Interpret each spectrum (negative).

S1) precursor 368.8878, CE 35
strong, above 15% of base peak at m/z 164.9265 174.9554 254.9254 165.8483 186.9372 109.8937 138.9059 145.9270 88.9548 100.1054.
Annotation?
Reads as inorganic or metal-containing ion. The spectrum may be mixed. Observed at 6.3 min.

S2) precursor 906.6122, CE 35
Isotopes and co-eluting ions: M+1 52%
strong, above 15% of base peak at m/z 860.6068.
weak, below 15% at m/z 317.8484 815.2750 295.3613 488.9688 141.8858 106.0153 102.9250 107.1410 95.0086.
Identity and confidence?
Tentative composition C51H89NO10P-. This scan alone may not settle the call. Observed at 6.3 min.
Annotated peaks: 860.6068 C50H87NO8P-; 106.0153 C2H4NO4-

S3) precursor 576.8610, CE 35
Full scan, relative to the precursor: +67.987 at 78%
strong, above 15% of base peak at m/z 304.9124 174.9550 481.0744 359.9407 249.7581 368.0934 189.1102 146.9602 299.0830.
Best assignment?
Reads as inorganic or metal-containing ion. Observed at 6.3 min.

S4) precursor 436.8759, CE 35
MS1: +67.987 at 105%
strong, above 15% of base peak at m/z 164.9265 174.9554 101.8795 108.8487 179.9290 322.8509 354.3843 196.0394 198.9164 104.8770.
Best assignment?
Reads as inorganic or metal-containing ion. Observed at 6.4 min.

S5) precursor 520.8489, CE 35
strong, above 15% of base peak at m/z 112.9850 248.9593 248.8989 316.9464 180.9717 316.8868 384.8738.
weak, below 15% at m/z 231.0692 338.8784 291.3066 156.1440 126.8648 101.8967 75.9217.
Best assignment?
Reads as inorganic or metal-containing ion. The spectrum may be mixed. Observed at 6.4 min.

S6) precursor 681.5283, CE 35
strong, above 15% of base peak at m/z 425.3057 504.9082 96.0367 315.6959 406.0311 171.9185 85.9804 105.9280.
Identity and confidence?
Reads as inorganic or metal-containing ion. Observed at 6.3 min.

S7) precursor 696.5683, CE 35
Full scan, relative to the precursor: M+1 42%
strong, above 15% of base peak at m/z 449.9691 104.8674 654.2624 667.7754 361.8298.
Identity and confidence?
Reads as inorganic or metal-containing ion. Observed at 6.4 min.

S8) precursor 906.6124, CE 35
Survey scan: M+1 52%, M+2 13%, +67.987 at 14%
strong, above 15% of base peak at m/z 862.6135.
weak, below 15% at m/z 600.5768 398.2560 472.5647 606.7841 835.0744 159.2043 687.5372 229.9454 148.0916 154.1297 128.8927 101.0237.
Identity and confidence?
Composition C47H88NO15-; not identified further. This scan alone may not settle the call. Observed at 6.4 min.

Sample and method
Sample origin: Homo sapiens
Acquired on: Obitrap ID-X Tribrid
Study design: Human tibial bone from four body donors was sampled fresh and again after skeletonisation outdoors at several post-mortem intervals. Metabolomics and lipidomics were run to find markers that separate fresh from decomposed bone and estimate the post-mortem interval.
Sample: decomposition stage: Fresh; material: tibial bone; time: 2-10 days (fresh, pre-placement); method: HILIC, negative ESI, metabolomics; clinical group: deceased body donor
Dataset: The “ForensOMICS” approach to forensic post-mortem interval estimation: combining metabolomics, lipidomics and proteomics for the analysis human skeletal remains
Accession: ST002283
